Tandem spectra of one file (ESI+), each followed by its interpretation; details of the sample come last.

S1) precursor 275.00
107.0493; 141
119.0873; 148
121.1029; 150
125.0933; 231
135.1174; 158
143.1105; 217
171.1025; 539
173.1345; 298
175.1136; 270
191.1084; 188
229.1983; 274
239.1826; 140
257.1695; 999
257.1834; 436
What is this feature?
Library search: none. No confident formula. Eluted at 12.9 min.

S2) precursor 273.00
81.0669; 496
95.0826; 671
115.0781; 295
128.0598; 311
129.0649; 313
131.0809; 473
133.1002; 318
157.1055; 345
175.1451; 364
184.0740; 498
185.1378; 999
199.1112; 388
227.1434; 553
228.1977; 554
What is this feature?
Likely inorganic or metal-containing ion. A better scan would help confirm this. Eluted at 12.9 min.

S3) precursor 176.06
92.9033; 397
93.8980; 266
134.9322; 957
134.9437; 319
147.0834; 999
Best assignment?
Likely inorganic or metal-containing ion. A better scan would help confirm this. Eluted at 12.9 min.

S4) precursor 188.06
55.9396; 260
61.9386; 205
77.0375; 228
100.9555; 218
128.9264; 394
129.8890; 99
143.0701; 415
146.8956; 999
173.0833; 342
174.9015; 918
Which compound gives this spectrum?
Likely inorganic or metal-containing ion. A better scan would help confirm this. Eluted at 12.9 min.

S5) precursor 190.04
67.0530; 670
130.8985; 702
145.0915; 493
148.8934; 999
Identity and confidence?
Likely inorganic or metal-containing ion. A better scan would help confirm this. Eluted at 12.9 min.

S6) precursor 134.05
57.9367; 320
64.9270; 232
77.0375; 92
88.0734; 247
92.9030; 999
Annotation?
Likely inorganic or metal-containing ion. Eluted at 12.9 min.

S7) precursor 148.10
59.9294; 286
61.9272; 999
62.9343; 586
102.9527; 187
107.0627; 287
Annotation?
Likely inorganic or metal-containing ion. A better scan would help confirm this. Eluted at 12.9 min.

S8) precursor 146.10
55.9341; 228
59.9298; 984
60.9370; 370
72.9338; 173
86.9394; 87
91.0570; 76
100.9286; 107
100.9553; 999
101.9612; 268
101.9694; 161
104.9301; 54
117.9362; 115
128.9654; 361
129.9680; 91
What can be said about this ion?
Likely inorganic or metal-containing ion. Eluted at 12.9 min.

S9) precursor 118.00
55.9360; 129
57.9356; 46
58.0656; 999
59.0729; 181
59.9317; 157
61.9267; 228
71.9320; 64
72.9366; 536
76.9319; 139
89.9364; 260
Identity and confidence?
Likely inorganic or metal-containing ion. Eluted at 12.9 min.

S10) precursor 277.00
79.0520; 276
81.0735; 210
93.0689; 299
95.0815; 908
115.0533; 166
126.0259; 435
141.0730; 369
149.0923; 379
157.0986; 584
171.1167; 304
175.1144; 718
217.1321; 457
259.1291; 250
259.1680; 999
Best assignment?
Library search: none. No confident formula. Eluted at 12.9 min.

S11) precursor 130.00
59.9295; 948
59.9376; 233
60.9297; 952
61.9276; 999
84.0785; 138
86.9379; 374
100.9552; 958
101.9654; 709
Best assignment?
Likely inorganic or metal-containing ion. Eluted at 12.9 min.

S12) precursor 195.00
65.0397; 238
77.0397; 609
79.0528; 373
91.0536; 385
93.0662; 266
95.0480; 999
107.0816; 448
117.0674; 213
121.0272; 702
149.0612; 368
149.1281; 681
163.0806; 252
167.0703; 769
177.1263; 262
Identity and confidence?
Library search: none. No confident formula. Eluted at 12.9 min.

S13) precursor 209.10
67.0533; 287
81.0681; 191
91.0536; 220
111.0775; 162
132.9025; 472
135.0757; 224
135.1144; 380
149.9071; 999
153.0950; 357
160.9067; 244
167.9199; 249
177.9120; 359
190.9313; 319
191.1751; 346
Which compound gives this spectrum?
Likely inorganic or metal-containing ion. A better scan would help confirm this. Eluted at 12.9 min.

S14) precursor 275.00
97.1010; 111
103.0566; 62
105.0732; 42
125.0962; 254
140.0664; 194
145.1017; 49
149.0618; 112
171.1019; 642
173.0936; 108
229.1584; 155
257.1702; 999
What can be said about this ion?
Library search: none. No confident formula. Eluted at 12.9 min.

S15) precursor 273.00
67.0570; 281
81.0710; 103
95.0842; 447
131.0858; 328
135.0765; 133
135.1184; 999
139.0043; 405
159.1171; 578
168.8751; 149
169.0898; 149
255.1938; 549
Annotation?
Likely inorganic or metal-containing ion. A better scan would help confirm this. Eluted at 12.9 min.

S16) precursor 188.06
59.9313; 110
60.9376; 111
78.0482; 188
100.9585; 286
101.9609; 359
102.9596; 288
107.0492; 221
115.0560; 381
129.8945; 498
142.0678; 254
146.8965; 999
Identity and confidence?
Likely inorganic or metal-containing ion. Eluted at 12.9 min.

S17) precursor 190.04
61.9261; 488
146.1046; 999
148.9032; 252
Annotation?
Likely inorganic or metal-containing ion. A better scan would help confirm this. Eluted at 12.9 min.

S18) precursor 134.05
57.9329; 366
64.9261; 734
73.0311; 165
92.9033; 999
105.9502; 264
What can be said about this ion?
Likely inorganic or metal-containing ion. Eluted at 12.9 min.

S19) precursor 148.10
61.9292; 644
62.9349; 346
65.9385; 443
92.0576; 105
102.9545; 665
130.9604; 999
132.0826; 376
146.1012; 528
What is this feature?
Likely inorganic or metal-containing ion. A better scan would help confirm this. Eluted at 12.9 min.

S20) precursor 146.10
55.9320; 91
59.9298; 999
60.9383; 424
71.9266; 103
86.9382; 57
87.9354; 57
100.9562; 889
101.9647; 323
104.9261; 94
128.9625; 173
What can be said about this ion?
Likely inorganic or metal-containing ion. Eluted at 12.9 min.

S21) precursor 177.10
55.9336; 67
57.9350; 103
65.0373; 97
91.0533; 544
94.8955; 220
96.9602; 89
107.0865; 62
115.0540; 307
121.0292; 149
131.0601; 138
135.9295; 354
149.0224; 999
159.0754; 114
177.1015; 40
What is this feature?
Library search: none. No confident formula. Fragments with one fitting formula: 131.0601 C8H7N2+. Eluted at 12.9 min.

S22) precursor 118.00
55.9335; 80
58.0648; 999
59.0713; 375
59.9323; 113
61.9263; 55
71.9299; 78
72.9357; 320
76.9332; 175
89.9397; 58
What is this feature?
Likely inorganic or metal-containing ion. A better scan would help confirm this. Eluted at 12.9 min.

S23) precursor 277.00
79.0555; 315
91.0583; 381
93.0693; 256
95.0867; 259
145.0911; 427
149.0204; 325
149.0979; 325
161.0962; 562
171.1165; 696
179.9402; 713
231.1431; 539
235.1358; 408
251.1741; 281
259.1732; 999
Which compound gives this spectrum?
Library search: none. No confident formula. Eluted at 12.9 min.

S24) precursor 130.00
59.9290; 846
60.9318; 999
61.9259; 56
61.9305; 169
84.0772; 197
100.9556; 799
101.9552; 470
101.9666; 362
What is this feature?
Likely inorganic or metal-containing ion. Eluted at 12.9 min.

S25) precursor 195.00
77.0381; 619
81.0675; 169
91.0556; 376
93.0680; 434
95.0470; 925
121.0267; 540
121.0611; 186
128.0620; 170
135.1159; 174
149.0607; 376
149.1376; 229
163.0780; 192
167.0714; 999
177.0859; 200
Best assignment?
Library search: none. No confident formula. Eluted at 12.9 min.

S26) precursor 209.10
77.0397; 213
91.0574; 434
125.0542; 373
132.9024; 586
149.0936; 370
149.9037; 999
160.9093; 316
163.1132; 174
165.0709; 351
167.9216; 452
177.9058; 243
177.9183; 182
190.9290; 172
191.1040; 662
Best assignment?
Likely inorganic or metal-containing ion. A better scan would help confirm this. Eluted at 12.9 min.

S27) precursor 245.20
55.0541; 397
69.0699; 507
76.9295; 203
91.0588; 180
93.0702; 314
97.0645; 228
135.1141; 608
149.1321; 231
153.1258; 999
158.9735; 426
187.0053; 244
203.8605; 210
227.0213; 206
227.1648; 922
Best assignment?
Likely inorganic or metal-containing ion. A better scan would help confirm this. Eluted at 12.9 min.

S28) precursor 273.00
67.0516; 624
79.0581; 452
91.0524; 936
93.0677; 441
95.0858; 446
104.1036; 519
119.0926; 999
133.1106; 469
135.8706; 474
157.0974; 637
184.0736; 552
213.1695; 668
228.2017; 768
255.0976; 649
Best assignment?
Likely inorganic or metal-containing ion. A better scan would help confirm this. Eluted at 12.9 min.

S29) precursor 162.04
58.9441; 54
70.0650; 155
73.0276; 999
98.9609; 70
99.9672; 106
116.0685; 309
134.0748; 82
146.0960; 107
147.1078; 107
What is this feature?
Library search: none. No confident formula. Eluted at 13.0 min.

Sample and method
Organism: Mus musculus
MS platform: ABI Sciex 5600 TripleTOF
Preparation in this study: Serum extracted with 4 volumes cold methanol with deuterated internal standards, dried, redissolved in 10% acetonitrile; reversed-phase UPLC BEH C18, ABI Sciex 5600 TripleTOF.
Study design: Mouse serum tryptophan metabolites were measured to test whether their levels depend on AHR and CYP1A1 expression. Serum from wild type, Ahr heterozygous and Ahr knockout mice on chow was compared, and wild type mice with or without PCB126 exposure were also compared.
Genotype: Ahr knockout (Ahr-/-)
Material: serum
Treatment: none (chow diet)
Run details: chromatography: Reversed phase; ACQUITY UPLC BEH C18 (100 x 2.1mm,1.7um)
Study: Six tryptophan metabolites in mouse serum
